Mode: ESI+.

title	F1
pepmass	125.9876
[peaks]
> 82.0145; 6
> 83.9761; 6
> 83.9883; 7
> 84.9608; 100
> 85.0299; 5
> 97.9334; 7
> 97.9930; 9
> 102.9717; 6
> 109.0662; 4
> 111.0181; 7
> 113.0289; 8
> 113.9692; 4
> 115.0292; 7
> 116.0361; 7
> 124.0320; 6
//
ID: Likely inorganic or metal-containing ion. Elutes at 3.4 min.

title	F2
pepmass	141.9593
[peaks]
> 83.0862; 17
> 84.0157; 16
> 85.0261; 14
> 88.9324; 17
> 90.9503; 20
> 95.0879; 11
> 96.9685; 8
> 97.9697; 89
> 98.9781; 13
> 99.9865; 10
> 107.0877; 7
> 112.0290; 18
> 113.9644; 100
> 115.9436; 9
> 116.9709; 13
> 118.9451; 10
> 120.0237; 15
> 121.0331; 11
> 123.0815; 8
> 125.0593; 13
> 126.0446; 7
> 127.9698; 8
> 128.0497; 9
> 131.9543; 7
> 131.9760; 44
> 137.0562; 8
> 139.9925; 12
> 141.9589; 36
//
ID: Likely inorganic or metal-containing ion. A better scan would help confirm this. Elutes at 3.4 min.

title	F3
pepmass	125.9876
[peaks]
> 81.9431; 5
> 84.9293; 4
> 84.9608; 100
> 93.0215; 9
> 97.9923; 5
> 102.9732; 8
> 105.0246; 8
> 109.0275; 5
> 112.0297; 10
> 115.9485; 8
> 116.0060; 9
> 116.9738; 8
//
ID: Likely inorganic or metal-containing ion. A better scan would help confirm this. Elutes at 3.4 min.

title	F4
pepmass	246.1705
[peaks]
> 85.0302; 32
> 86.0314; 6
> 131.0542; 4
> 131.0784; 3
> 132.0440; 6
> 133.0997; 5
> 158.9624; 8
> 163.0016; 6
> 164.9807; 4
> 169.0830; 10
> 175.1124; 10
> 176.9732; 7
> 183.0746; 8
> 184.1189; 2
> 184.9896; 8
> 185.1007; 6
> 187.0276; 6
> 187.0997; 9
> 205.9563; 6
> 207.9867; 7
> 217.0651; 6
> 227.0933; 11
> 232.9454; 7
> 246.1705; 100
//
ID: The ion is C12H24NO4+. A better scan would help confirm this. Elutes at 3.4 min.

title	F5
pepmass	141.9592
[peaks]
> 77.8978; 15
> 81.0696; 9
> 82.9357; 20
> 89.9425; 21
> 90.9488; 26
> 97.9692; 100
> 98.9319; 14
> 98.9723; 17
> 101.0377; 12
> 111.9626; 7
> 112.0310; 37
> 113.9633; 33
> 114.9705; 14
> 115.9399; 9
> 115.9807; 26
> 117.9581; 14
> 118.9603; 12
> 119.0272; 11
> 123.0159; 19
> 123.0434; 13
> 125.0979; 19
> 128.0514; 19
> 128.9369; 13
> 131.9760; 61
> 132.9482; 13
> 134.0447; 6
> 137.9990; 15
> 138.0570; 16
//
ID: Likely inorganic or metal-containing ion. Elutes at 3.4 min.

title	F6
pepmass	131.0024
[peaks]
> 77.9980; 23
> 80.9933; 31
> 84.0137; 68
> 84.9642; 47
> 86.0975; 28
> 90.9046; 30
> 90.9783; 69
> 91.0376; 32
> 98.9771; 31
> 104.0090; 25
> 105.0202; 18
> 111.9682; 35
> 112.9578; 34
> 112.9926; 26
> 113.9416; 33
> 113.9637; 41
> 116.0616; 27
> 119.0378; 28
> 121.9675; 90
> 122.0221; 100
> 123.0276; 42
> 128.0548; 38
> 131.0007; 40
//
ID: Neutral losses: H2O to 112.9926, CH4O to 98.9771. Elutes at 3.4 min.

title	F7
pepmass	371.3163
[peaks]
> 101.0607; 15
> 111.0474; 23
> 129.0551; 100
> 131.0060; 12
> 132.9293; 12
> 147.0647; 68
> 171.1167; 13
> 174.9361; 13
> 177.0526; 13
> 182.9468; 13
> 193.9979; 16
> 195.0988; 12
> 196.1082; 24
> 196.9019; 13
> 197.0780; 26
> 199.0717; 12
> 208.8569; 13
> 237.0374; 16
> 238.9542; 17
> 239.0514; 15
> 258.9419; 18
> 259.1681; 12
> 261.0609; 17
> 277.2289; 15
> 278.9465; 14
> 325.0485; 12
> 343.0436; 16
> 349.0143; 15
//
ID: Ion formula probably C22H43O4+. Some main peaks are unassigned, so the spectrum may be mixed. Elutes at 3.4 min.

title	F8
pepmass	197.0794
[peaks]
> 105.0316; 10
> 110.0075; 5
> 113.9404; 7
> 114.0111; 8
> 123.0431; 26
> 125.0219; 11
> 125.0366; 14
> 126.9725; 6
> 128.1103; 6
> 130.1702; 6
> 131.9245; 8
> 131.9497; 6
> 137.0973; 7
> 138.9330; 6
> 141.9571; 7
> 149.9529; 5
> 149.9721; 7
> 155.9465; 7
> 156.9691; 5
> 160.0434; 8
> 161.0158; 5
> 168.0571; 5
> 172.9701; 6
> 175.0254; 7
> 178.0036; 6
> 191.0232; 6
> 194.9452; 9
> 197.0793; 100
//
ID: Ion formula probably C8H14NaO4+. This spectrum alone may not be enough to confirm it. Elutes at 3.5 min.

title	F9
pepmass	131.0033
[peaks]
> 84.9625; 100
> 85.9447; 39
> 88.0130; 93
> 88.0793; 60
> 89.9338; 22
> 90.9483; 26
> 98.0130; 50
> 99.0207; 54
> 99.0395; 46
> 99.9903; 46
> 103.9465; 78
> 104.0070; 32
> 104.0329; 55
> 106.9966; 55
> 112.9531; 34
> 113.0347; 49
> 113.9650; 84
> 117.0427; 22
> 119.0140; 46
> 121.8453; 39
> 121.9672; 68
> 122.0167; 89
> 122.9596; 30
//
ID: Neutral losses: C2H6O to 84.9625. Elutes at 3.5 min.

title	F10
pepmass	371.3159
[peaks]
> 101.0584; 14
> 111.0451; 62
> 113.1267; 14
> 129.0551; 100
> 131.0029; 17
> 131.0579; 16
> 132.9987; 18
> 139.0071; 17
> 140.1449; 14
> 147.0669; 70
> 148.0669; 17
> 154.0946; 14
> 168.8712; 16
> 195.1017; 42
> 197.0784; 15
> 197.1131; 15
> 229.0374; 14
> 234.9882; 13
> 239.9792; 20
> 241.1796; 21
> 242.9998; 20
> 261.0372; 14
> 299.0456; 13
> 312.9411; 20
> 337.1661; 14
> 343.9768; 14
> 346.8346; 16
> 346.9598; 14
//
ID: Ion formula probably C22H43O4+. Some main peaks are unassigned, so the spectrum may be mixed. Elutes at 3.5 min.

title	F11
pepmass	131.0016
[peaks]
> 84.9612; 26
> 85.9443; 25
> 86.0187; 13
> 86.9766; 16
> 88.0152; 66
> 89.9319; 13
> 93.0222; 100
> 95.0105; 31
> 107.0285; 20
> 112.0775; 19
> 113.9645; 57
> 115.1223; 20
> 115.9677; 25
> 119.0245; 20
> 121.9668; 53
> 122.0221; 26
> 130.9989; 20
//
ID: Neutral losses: C2H7N to 85.9443, C2H6O to 84.9612. Elutes at 3.5 min.

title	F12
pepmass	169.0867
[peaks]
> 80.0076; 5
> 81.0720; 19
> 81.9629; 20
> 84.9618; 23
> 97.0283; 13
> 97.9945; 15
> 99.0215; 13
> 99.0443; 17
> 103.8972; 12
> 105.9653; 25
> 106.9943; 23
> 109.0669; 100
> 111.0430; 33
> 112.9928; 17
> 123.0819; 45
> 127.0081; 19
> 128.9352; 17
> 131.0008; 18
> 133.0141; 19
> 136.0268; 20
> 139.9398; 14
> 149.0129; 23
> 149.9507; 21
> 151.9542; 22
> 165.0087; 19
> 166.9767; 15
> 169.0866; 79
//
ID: The ion is C9H13O3+. A better scan would help confirm this. Some main peaks are unassigned, so the spectrum may be mixed. Elutes at 3.5 min.

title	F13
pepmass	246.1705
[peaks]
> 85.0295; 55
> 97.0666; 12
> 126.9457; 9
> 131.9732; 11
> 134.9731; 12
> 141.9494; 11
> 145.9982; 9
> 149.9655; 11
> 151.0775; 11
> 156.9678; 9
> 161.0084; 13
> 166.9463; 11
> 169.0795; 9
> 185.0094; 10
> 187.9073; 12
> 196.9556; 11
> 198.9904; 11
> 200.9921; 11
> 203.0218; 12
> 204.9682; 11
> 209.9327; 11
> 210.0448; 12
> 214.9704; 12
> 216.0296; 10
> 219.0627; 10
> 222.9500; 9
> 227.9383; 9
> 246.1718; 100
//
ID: Ion formula probably C12H24NO4+. Some main peaks are unassigned, so the spectrum may be mixed. Elutes at 3.5 min.

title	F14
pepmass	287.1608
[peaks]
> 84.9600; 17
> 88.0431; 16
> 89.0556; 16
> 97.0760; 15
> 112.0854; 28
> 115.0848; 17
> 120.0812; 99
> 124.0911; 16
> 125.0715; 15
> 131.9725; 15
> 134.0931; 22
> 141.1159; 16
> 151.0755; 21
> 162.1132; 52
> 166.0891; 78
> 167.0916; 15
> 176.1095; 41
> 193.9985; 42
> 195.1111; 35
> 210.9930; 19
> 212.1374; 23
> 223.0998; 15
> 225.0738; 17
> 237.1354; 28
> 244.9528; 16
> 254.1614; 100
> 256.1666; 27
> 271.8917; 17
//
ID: No annotation. Elutes at 3.5 min.

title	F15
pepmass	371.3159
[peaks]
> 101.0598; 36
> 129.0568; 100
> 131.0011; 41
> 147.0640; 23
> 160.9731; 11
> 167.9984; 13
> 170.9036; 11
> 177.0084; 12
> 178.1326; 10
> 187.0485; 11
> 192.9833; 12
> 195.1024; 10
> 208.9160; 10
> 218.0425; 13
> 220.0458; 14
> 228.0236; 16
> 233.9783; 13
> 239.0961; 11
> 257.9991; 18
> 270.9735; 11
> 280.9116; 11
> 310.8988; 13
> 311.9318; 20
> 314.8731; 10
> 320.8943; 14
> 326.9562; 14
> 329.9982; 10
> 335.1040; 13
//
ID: Ion formula probably C22H43O4+. Some main peaks are unassigned, so the spectrum may be mixed. Elutes at 3.6 min.

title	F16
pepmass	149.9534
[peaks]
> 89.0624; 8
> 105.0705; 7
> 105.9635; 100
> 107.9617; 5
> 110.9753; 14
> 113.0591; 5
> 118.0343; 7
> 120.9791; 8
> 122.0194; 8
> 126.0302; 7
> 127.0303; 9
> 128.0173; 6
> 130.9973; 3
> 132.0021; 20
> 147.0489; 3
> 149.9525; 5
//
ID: Neutral losses: CO2 to 105.9635. Elutes at 3.6 min.

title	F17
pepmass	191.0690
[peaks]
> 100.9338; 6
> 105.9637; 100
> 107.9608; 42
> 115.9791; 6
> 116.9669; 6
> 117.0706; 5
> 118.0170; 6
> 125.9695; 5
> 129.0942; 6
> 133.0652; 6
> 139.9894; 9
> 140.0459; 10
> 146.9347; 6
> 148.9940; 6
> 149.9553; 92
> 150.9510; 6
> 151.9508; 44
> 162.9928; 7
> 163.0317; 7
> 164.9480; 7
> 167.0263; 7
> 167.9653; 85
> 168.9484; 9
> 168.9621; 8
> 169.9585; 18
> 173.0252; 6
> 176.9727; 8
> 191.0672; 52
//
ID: Likely inorganic or metal-containing ion. Elutes at 3.6 min.

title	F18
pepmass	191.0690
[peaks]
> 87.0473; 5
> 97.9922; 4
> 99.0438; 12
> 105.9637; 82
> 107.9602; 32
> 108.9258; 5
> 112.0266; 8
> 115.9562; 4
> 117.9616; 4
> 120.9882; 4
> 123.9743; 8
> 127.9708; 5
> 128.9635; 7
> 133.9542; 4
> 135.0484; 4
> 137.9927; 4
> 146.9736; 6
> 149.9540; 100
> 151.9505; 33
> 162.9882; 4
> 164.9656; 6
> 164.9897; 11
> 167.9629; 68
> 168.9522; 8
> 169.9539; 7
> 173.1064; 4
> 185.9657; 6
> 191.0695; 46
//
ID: Likely inorganic or metal-containing ion. Elutes at 3.6 min.

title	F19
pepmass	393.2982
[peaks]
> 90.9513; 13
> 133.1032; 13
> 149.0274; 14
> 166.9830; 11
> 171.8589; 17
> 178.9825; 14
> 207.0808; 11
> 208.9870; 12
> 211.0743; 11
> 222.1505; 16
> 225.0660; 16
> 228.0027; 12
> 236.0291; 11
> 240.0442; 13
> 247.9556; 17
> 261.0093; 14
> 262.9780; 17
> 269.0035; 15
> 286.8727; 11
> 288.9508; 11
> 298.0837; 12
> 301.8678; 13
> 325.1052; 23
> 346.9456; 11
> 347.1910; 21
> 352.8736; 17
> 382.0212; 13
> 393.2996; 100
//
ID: Ion formula probably C22H42NaO4+. This ion alone may not settle the call. Some main peaks are unassigned, so the spectrum may be mixed. Elutes at 3.6 min.

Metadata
Sample origin: Mus musculus
Mass spectrometer: maXis 4G
Study design: Blood plasma from a twin cohort with healthy individuals and patients with liver cirrhosis (NAFLD), plus mouse samples from germ-free and specific-pathogen-free animals, profiled by untargeted LC-MS metabolomics. The design supports comparing cirrhosis with healthy plasma.
Preparation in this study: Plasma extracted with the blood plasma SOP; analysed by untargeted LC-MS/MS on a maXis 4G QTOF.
Group: germ-free mouse
Project: Nobel twin study blood plasma
Repository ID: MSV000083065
